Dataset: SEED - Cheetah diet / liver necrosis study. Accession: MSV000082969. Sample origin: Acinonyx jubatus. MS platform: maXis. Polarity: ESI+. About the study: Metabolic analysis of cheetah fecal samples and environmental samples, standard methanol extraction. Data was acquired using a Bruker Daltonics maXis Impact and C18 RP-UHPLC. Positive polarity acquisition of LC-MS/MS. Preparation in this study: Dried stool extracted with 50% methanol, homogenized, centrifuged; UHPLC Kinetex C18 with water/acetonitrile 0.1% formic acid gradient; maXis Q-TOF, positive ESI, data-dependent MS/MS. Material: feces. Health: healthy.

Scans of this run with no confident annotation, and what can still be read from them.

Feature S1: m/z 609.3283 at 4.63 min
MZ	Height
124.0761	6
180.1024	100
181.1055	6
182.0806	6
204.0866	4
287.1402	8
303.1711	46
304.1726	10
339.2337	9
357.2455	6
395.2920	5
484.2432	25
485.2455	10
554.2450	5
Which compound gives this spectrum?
C33H45N4O7+; most likely C33H44N4O7 as [M+H]+. No structure assigned. Likely class: Tetrapyrroles and derivatives.
Annotated peaks: 124.0761 C7H10NO+; 180.1024 C10H14NO2+; 182.0806 C9H12NO3+; 204.0866 C8H14NO5+; 303.1711 C17H23N2O3+; 484.2432 C26H34N3O6+ loss of C7H11NO
Candidates for C33H44N4O7 [M+H]+, with the chance of each: CCC1=C(C)C(Cc2[nH]c(Cc3[nH]c(CC4NC(=O)C(C)=C4CCO)c(C)c3CCC(=O)O)c(CCC(=O)O)c2C)NC1=O: 0.30; CC=C1C(=O)NC(Cc2[nH]c(Cc3[nH]c(=CC4NC(=O)C(C)C4CC)c(=CO)c3CCC(=O)O)c(CCC(=O)O)c2C)C1C: 0.04; CCC1C(=O)NC(Cc2[nH]c(Cc3[nH]c(C=C4NC(=O)C(C)C4CC)c(C)c3CCC(=O)O)c(CCC(=O)O)c2C)C1=CO: 0.04; something else: 0.62

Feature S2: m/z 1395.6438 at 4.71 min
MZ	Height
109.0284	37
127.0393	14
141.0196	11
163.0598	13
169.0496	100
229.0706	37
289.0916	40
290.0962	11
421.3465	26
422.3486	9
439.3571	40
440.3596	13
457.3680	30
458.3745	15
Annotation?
Small ions: 169.0496 C8H9O4+, 127.0393 C6H7O3+, 109.0284 C6H5O2+.

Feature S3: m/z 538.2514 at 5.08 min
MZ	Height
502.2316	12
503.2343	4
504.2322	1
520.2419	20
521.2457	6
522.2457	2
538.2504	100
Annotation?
Best ion formula, uncertain: C30H34F2N3O4+. This scan alone may not settle the call.
Annotated peaks: 502.2316 C30H30F2N3O2+ loss of 2 H2O; 520.2419 C30H32F2N3O3+ loss of H2O; 538.2504 precursor
Candidates for C30H33F2N3O4 [M+H]+, with the chance of each: CC(C)(O)c1ccc(CN2CCC(c3ccc4ncc(C5CCC(=O)NC5=O)cc4c3F)C(C)(O)C2)cc1F: 0.26; Cc1cccc(C(F)F)c1Oc1ccc(C(C)(C)O)cc1-c1cn(C)c(=O)c2[nH]c(C(=O)NC(C)(C)C)cc12: 0.06; Cc1cc(F)cc(C)c1Oc1ccc(C(C)(O)CF)cc1-c1cn(C)c(=O)c2[nH]c(C(=O)NC(C)(C)C)cc12: 0.03; something else: 0.65

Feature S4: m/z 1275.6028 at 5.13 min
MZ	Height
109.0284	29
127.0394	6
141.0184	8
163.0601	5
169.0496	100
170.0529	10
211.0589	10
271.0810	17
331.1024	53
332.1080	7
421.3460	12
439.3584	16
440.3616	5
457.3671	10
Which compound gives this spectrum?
[M+H]+ of C61H94O28; probably Soyasaponin Af, CC(=O)OCC1OC(OC2C(O)COC(OC3C(O)C(C)(C)CC4C5=CCC6C7(C)CCC(OC8OC(C(=O)O)C(O)C(O)C8OC8OC(CO)C(O)C(O)C8O)C(C)(CO)C7CCC6(C)C5(C)CCC43C)C2O)C(OC(C)=O)C(OC(C)=O)C1OC(C)=O or a near isomer. Likely class: Organooxygen compounds.
Annotated peaks: 109.0284 C6H5O2+; 127.0394 C6H7O3+; 141.0184 C6H5O4+; 163.0601 C6H11O5+; 169.0496 C8H9O4+; 271.0810 C12H15O7+; 331.1024 C14H19O9+; 421.3460 C30H45O+; 439.3584 C30H47O2+; 457.3671 C30H49O3+
Candidates for C61H94O28 [M+H]+, with the chance of each: Soyasaponin Af, CC(=O)OCC1OC(OC2C(O)COC(OC3C(O)C(C)(C)CC4C5=CCC6C7(C)CCC(OC8OC(C(=O)O)C(O)C(O)C8OC8OC(CO)C(O)C(O)C8O)C(C)(CO)C7CCC6(C)C5(C)CCC43C)C2O)C(OC(C)=O)C(OC(C)=O)C1OC(C)=O: 0.78; something else: 0.22

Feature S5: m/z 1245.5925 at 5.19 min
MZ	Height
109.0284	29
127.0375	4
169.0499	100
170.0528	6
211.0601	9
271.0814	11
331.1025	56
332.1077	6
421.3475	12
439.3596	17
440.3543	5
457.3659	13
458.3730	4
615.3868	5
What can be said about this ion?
[M+H]+ of C60H92O27; a weak lead is Soyasaponin Ah, CC(=O)OCC1OC(OC2C(O)COC(OC3C(O)C(C)(C)CC4C5=CCC6C7(C)CCC(OC8OC(C(=O)O)C(O)C(O)C8OC8OCC(O)C(O)C8O)C(C)(CO)C7CCC6(C)C5(C)CCC43C)C2O)C(OC(C)=O)C(OC(C)=O)C1OC(C)=O or something close to it. Likely class: Prenol lipids.
Annotated peaks: 109.0284 C6H5O2+; 169.0499 C8H9O4+; 211.0601 C10H11O5+; 271.0814 C12H15O7+; 331.1025 C14H19O9+; 421.3475 C30H45O+
Candidates for C60H92O27 [M+H]+, with the chance of each: Soyasaponin Ah, CC(=O)OCC1OC(OC2C(O)COC(OC3C(O)C(C)(C)CC4C5=CCC6C7(C)CCC(OC8OC(C(=O)O)C(O)C(O)C8OC8OCC(O)C(O)C8O)C(C)(CO)C7CCC6(C)C5(C)CCC43C)C2O)C(OC(C)=O)C(OC(C)=O)C1OC(C)=O: 0.69; something else: 0.31

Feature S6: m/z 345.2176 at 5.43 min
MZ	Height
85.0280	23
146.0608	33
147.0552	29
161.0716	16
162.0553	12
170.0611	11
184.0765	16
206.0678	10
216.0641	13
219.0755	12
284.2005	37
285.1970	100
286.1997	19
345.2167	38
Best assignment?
C20H29N2O3+; most likely C20H28N2O3 as [M+H]+. No structure assigned.
Annotated peaks: 85.0280 C4H5O2+; 146.0608 C9H8NO+ loss of C11H21NO2; 147.0552 C8H7N2O+ loss of C12H22O2; 161.0716 C9H9N2O+ loss of C11H20O2; 162.0553 C9H8NO2+ loss of C11H21NO; 184.0765 C12H10NO+ loss of C8H19NO2; 206.0678 C10H10N2O3+•; 284.2005 C19H26NO+ loss of CH3NO2; 285.1970 C18H25N2O+ loss of C2H4O2; 345.2167 precursor

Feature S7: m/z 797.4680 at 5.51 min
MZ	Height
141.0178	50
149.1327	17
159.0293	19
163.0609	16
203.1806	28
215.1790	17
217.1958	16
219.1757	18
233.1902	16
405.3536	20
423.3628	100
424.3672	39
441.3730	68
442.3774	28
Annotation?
[M+H]+ of C42H68O14; a weak lead is Soyasaponin III, CC1(C)CC(O)C2(C)CCC3(C)C(=CCC4C5(C)CCC(OC6OC(C(=O)O)C(O)C(O)C6OC6OC(CO)C(O)C(O)C6O)C(C)(CO)C5CCC43C)C2C1 or something close to it. Likely class: Prenol lipids.
Annotated peaks: 141.0178 C6H5O4+; 149.1327 C11H17+; 159.0293 C6H7O5+; 163.0609 C6H11O5+; 215.1790 C16H23+; 217.1958 C16H25+; 233.1902 C16H25O+; 423.3628 C30H47O+; 441.3730 C30H49O2+
Candidates for C42H68O14 [M+H]+, with the chance of each: Soyasaponin III, CC1(C)CC(O)C2(C)CCC3(C)C(=CCC4C5(C)CCC(OC6OC(C(=O)O)C(O)C(O)C6OC6OC(CO)C(O)C(O)C6O)C(C)(CO)C5CCC43C)C2C1: 0.69; CC1(C)CC2C3=CCC4C5(C)CCC(OC6OC(C(=O)O)C(O)C(O)C6OC6OC(CO)C(O)C(O)C6O)C(C)(CO)C5CCC4(C)C3(C)CCC2(C)CC1O: 0.07; something else: 0.24

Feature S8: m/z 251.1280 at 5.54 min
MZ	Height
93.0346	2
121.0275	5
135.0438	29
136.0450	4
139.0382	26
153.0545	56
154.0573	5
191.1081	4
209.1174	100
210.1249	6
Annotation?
C14H19O4+; most likely C14H18O4 as [M+H]+. No structure assigned.
Annotated peaks: 121.0275 C7H5O2+ loss of C7H14O2; 135.0438 C8H7O2+ loss of C6H12O2; 139.0382 C7H7O3+ loss of C7H12O; 153.0545 C8H9O3+ loss of C6H10O; 209.1174 C12H17O3+ loss of C2H2O

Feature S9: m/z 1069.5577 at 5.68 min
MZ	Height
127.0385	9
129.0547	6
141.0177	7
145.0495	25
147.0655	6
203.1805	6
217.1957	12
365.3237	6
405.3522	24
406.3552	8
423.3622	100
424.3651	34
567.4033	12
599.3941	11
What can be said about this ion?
[M+H]+ of C54H84O21; probably Soyasaponin bg, CC1=C(O)C(=O)CC(OC2CC(C)(C)CC3C4=CCC5C6(C)CCC(OC7OC(C(=O)O)C(O)C(O)C7OC7OC(CO)C(O)C(O)C7OC7OC(C)C(O)C(O)C7O)C(C)(CO)C6CCC5(C)C4(C)CCC23C)O1 or a near isomer.
Annotated peaks: 127.0385 C6H7O3+; 129.0547 C6H9O3+; 141.0177 C6H5O4+; 145.0495 C6H9O4+; 147.0655 C6H11O4+; 217.1957 C16H25+; 405.3522 C30H45+; 423.3622 C30H47O+; 599.3941 C36H55O7+
Candidates for C54H84O21 [M+H]+, with the chance of each: Soyasaponin bg, CC1=C(O)C(=O)CC(OC2CC(C)(C)CC3C4=CCC5C6(C)CCC(OC7OC(C(=O)O)C(O)C(O)C7OC7OC(CO)C(O)C(O)C7OC7OC(C)C(O)C(O)C7O)C(C)(CO)C6CCC5(C)C4(C)CCC23C)O1: 0.72; something else: 0.28

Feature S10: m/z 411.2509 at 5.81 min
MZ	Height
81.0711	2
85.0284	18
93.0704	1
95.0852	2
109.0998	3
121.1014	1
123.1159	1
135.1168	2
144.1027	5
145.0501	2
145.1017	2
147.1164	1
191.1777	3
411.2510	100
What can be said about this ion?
C24H36NaO4+; most likely C24H36O4 as [M+Na]+. No structure assigned. Likely class: Steroids and steroid derivatives. This scan alone may not settle the call.
Annotated peaks: 85.0284 C4H5O2+; 93.0704 C7H9+; 95.0852 C7H11+; 121.1014 C9H13+; 123.1159 C9H15+; 135.1168 C10H15+; 145.0501 C6H9O4+; 145.1017 C11H13+; 147.1164 C11H15+; 411.2510 precursor
Candidates for C24H36O4 [M+Na]+, with the chance of each: 3,12-Diketocholanic acid, CC(CCC(=O)O)C1CCC2C3CCC4CC(=O)CCC4(C)C3CC(=O)C12C: 0.18; 7alpha-hydroxy-3-oxochol-4-en-24-oate, CC(CCC(=O)O)C1CCC2C3C(O)CC4=CC(=O)CCC4(C)C3CCC12C: 0.05; 3beta-Hydroxy-11-oxo-5beta-chol-8-en-24-oic Acid, CC(CCC(=O)O)C1CCC2C3=C(C(=O)CC21C)C1(C)CCC(O)CC1CC3: 0.05; 6beta-Hydroxy-3-oxochol-4-en-24-oic Acid, CC(CCC(=O)O)C1CCC2C3CC(O)C4=CC(=O)CCC4(C)C3CCC12C: 0.04; CC(CCC(=O)O)C1CCC2C3=CCC4CC(O)CCC4(C)C3=CC(O)C21C: 0.03; something else: 0.65

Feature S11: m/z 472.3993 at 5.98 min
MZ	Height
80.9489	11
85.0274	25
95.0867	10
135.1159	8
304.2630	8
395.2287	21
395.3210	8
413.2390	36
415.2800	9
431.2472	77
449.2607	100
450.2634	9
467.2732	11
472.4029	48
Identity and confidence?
Best ion formula, uncertain: C27H54NO5+. This scan alone may not settle the call. Some main peaks are unassigned, so the spectrum may be mixed.

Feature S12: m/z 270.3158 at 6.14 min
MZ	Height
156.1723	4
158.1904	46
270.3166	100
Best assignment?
Tentatively Dimethyldioctylammonium, CCCCCCCC[N+](C)(C)CCCCCCCC (C18H40N, [M]+). Likely class: Organonitrogen compounds.
Annotated peaks: 158.1904 C10H24N+ loss of C8H16; 270.3166 precursor
Candidates for C18H40N [M]+, with the chance of each: Dimethyldioctylammonium, CCCCCCCC[N+](C)(C)CCCCCCCC: 0.61; something else: 0.39

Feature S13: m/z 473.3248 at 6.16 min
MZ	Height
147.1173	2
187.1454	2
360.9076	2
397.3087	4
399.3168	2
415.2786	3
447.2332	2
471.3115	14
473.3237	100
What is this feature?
Best ion formula, uncertain: C27H46NaO5+. This scan alone may not settle the call.

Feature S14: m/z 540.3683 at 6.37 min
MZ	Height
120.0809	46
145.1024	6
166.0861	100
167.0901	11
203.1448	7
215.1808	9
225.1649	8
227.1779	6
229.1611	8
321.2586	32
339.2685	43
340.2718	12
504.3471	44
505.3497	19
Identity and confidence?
Likely Phe-DCA, CC(CCC(=O)NC(Cc1ccccc1)C(=O)O)C1CCC2C3CCC4CC(O)CCC4(C)C3CC(O)C12C (C33H49NO5, [M+H]+). Likely class: Steroids and steroid derivatives.
Annotated peaks: 120.0809 C8H10N+ phenylalanine immonium; 166.0861 C9H12NO2+; 321.2586 C24H33+; 339.2685 C24H35O+; 504.3471 C33H46NO3+ loss of 2 H2O
Candidates for C33H49NO5 [M+H]+, with the chance of each: Phe-DCA, CC(CCC(=O)NC(Cc1ccccc1)C(=O)O)C1CCC2C3CCC4CC(O)CCC4(C)C3CC(O)C12C: 0.72; Phenylalanine conjugated chenodeoxycholic acid, CC(CCC(=O)NC(Cc1ccccc1)C(=O)O)C1CCC2C3C(O)CC4CC(O)CCC4(C)C3CCC12C: 0.04; something else: 0.24

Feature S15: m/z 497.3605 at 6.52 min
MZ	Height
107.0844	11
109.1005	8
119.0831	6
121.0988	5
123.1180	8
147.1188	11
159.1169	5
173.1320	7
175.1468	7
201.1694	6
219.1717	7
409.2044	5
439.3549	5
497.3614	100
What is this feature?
Best ion formula, uncertain: C30H50NaO4+.
Annotated peaks: 109.1005 C8H13+; 159.1169 C12H15+; 173.1320 C13H17+; 219.1717 C13H24NaO+; 439.3549 C28H48NaO2+ loss of C2H2O2; 497.3614 precursor

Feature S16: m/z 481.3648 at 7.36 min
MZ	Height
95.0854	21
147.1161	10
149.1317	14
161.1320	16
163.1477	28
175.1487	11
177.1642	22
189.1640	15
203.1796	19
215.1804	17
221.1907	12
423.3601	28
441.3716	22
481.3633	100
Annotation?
C30H50NaO3+; most likely C30H50O3 as [M+Na]+. No structure assigned.
Annotated peaks: 95.0854 C7H11+; 147.1161 C11H15+; 149.1317 C11H17+; 161.1320 C12H17+; 163.1477 C12H19+; 175.1487 C13H19+; 177.1642 C13H21+; 189.1640 C14H21+; 203.1796 C15H23+; 215.1804 C16H23+; 221.1907 C15H25O+; 423.3601 C28H48NaO+ loss of C2H2O2; 481.3633 precursor

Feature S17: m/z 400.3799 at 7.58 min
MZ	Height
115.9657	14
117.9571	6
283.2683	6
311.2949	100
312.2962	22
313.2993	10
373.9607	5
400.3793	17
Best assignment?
Best ion formula, uncertain: C24H50NO3+.
Annotated peaks: 311.2949 C20H39O2+ loss of C4H11NO; 400.3793 precursor
Candidates for C24H50NO3 [M]+, with the chance of each: 2-hydroxyethyl-dimethyl-(2-octadecanoyloxyethyl)azanium, CCCCCCCCCCCCCCCCCC(=O)OCC[N+](C)(C)CCO: 0.42; something else: 0.58

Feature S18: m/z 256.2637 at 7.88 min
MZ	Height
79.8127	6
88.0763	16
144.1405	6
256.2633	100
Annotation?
[M+H]+ of C16H33NO; a weak lead is Palmitamide, CCCCCCCCCCCCCCCC(N)=O or something close to it. This scan alone may not settle the call.
Annotated peaks: 88.0763 C4H10NO+ loss of C12H24; 256.2633 precursor
Candidates for C16H33NO [M+H]+, with the chance of each: Palmitamide, CCCCCCCCCCCCCCCC(N)=O: 0.29; 4-Dodecylmorpholine, CCCCCCCCCCCCN1CCOCC1: 0.03; something else: 0.68

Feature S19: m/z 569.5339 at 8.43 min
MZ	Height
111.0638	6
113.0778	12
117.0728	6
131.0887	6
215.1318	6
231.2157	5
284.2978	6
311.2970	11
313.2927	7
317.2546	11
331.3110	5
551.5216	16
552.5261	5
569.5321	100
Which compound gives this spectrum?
Likely inorganic or metal-containing ion. This scan alone may not settle the call.

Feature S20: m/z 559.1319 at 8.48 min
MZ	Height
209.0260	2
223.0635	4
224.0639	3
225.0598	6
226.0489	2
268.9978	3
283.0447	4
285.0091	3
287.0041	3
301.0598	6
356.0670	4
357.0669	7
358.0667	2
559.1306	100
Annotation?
Likely siloxane background ion. This scan alone may not settle the call.

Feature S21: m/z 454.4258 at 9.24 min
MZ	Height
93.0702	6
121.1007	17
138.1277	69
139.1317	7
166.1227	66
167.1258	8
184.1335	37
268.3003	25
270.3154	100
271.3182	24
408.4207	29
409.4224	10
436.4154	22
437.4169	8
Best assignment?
[M+H]+ of C28H55NO3; a weak lead is 10-(octadecylamino)-10-oxodecanoic acid, CCCCCCCCCCCCCCCCCCNC(=O)CCCCCCCCC(=O)O or something close to it. Likely class: Fatty Acyls.
Annotated peaks: 93.0702 C7H9+; 121.1007 C9H13+; 138.1277 C9H16N+; 166.1227 C10H16NO+; 184.1335 C10H18NO2+; 268.3003 C18H38N+ loss of C10H18O3; 270.3154 C18H40N+ loss of C10H16O3; 408.4207 C27H54NO+ loss of CH2O2; 436.4154 C28H54NO2+ loss of H2O
Candidates for C28H55NO3 [M+H]+, with the chance of each: 10-(octadecylamino)-10-oxodecanoic acid, CCCCCCCCCCCCCCCCCCNC(=O)CCCCCCCCC(=O)O: 0.69; something else: 0.31

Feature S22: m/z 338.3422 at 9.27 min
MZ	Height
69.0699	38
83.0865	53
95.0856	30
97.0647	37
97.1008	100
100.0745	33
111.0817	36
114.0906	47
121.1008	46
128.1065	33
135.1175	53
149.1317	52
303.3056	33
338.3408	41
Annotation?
C22H44NO+; most likely C22H43NO as [M+H]+. No structure assigned. Likely class: Fatty Acyls.
Annotated peaks: 69.0699 C5H9+; 83.0865 C6H11+; 95.0856 C7H11+; 97.0647 C6H9O+; 97.1008 C7H13+; 114.0906 C6H12NO+; 121.1008 C9H13+; 128.1065 C7H14NO+; 135.1175 C10H15+; 149.1317 C11H17+ loss of C11H27NO; 303.3056 C22H39+ loss of H2O + NH3; 338.3408 precursor

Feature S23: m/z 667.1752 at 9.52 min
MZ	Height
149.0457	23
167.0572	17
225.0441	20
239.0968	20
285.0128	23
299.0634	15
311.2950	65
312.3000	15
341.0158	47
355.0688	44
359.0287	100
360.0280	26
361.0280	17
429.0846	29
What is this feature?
Likely siloxane background ion.

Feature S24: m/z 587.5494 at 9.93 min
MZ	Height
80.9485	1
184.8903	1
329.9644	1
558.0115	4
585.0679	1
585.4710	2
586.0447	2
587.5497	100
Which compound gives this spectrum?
The ion is C36H72N2NaO2+. This ion alone may not settle the call.

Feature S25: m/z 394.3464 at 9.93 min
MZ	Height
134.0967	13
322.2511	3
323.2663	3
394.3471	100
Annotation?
Likely DODPA, CC(C)(C)CC(C)(C)c1ccc(Nc2ccc(C(C)(C)CC(C)(C)C)cc2)cc1 (C28H43N, [M+H]+). Likely class: Benzene and substituted derivatives.
Annotated peaks: 134.0967 C9H12N+; 394.3471 precursor
Candidates for C28H43N [M+H]+, with the chance of each: DODPA, CC(C)(C)CC(C)(C)c1ccc(Nc2ccc(C(C)(C)CC(C)(C)C)cc2)cc1: 0.71; CCCCCC(C)(C)c1ccc(Nc2ccc(C(C)(C)CCCCC)cc2)cc1: 0.12; CCC(C)(C)C(C)(C)c1ccc(Nc2ccc(C(C)(C)C(C)(C)CC)cc2)cc1: 0.04; something else: 0.13

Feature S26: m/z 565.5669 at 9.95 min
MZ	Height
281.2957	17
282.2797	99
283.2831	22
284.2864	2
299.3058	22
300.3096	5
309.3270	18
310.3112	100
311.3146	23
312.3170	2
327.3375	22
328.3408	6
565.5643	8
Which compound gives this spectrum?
[M+H]+ of C36H72N2O2; probably N-[2-(hexadecanoylamino)ethyl]octadecanamide, CCCCCCCCCCCCCCCCCC(=O)NCCNC(=O)CCCCCCCCCCCCCCC or a near isomer. Likely class: Fatty Acyls.
Annotated peaks: 281.2957 C18H37N2+; 282.2797 C18H36NO+; 299.3058 C18H39N2O+; 309.3270 C20H41N2+; 310.3112 C20H40NO+; 327.3375 C20H43N2O+; 565.5643 precursor
Candidates for C36H72N2O2 [M+H]+, with the chance of each: N-[2-(hexadecanoylamino)ethyl]octadecanamide, CCCCCCCCCCCCCCCCCC(=O)NCCNC(=O)CCCCCCCCCCCCCCC: 0.73; something else: 0.27

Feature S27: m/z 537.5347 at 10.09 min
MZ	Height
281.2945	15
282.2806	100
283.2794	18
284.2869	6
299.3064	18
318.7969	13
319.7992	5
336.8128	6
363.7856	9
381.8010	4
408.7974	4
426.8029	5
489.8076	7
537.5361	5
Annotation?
The ion is C34H69N2O2+.

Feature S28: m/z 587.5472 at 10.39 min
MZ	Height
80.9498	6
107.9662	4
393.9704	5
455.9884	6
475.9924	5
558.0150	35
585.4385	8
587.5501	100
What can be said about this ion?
Likely inorganic or metal-containing ion. This scan alone may not settle the call.

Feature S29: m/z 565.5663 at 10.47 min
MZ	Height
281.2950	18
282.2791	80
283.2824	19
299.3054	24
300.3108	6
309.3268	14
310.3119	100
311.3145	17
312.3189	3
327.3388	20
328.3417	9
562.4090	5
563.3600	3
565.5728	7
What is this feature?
The ion is C36H73N2O2+.
